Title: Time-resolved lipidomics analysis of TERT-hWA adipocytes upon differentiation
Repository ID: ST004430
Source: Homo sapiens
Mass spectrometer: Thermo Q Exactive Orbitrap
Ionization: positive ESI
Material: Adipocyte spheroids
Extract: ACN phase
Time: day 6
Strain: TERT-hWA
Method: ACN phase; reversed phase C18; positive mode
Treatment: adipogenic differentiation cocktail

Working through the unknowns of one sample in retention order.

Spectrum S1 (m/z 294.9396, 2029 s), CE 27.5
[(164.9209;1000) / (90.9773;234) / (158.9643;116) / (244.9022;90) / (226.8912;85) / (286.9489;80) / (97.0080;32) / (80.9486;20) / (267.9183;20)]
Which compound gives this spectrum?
Reads as inorganic or metal-containing ion. This scan alone may not settle the call. The spectrum may be mixed.

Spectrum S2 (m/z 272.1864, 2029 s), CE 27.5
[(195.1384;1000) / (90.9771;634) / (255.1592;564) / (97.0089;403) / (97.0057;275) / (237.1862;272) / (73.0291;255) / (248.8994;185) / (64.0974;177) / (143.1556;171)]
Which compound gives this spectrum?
Ion formula probably C14H26NO4+. The call may need more than this one scan. The spectrum may be mixed.

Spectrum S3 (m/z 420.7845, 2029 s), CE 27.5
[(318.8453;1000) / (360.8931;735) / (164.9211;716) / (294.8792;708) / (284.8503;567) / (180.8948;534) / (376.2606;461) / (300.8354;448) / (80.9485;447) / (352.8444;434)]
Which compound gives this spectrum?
Reads as inorganic or metal-containing ion. The spectrum may be mixed.

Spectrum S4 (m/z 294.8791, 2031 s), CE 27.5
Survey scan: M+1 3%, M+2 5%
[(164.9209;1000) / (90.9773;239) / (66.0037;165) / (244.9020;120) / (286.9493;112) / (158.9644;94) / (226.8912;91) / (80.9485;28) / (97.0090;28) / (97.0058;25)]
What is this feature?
Reads as inorganic or metal-containing ion.

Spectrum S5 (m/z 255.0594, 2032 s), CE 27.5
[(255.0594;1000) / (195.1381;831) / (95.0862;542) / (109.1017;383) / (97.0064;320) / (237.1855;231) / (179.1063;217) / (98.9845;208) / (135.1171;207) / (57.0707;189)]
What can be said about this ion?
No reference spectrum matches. No formula scored well. The spectrum may be mixed.

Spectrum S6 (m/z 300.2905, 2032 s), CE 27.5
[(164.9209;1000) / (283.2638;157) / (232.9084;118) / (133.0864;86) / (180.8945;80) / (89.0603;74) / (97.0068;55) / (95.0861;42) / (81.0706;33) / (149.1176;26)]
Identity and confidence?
Ion formula probably C18H38NO2+. Some main peaks are unassigned, so the spectrum may be mixed. The spectrum may be mixed.

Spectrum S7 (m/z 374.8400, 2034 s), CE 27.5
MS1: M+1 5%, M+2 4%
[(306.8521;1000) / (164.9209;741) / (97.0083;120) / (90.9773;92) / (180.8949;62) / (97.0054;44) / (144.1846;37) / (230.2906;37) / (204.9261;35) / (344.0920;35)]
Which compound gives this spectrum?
Reads as inorganic or metal-containing ion.

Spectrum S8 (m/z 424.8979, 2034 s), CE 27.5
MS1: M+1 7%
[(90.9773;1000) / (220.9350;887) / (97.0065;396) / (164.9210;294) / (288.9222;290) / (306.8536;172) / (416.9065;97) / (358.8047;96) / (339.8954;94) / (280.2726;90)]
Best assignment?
Reads as inorganic or metal-containing ion. This scan alone may not settle the call.

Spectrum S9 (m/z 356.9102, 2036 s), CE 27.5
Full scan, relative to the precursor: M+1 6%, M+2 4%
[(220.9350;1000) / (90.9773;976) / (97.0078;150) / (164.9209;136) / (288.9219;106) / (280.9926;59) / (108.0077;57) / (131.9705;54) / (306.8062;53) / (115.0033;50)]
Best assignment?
Reads as inorganic or metal-containing ion. This scan alone may not settle the call.

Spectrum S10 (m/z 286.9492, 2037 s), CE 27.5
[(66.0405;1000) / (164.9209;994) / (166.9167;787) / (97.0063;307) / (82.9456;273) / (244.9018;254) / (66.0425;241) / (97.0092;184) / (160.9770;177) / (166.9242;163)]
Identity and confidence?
Reads as inorganic or metal-containing ion. The spectrum may be mixed.

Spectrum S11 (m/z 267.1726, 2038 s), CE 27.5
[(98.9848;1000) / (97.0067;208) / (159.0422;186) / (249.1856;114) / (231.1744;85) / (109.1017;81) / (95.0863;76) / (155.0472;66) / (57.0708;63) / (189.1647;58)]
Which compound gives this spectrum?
Tentatively Tributyl phosphate, CCCCOP(=O)(OCCCC)OCCCC (C12H27O4P, [M+H]+). Class: Organic phosphoric acids and derivatives. The spectrum may be mixed.
Candidates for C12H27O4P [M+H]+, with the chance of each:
  Tributyl phosphate, CCCCOP(=O)(OCCCC)OCCCC, p=0.57
  Triisobutyl phosphate, CC(C)COP(=O)(OCC(C)C)OCC(C)C, p=0.05
  not listed, p=0.38
Peaks:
  57.0708 = C4H9+
  95.0863 = C7H11+
  98.9848 = H4O4P+
  109.1017 = C8H13+
  155.0472 = C4H12O4P+

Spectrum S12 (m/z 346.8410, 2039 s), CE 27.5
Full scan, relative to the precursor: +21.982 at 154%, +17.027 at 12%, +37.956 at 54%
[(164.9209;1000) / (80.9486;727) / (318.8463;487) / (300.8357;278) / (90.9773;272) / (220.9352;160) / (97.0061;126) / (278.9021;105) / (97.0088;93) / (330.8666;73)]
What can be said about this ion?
Reads as inorganic or metal-containing ion.

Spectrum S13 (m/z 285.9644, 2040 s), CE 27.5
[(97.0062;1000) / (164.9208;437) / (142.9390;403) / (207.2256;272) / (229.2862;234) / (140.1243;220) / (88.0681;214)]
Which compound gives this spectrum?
Reads as inorganic or metal-containing ion. This scan alone may not settle the call. The spectrum may be mixed.

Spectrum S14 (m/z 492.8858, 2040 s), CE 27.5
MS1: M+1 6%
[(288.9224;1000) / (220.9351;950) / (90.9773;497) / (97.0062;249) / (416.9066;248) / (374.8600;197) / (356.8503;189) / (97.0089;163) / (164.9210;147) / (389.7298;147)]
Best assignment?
Reads as inorganic or metal-containing ion.

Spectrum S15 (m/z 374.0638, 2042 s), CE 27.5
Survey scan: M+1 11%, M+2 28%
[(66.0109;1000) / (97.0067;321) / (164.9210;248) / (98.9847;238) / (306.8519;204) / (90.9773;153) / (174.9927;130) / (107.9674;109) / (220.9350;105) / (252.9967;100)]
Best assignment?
Reads as inorganic or metal-containing ion. This scan alone may not settle the call.
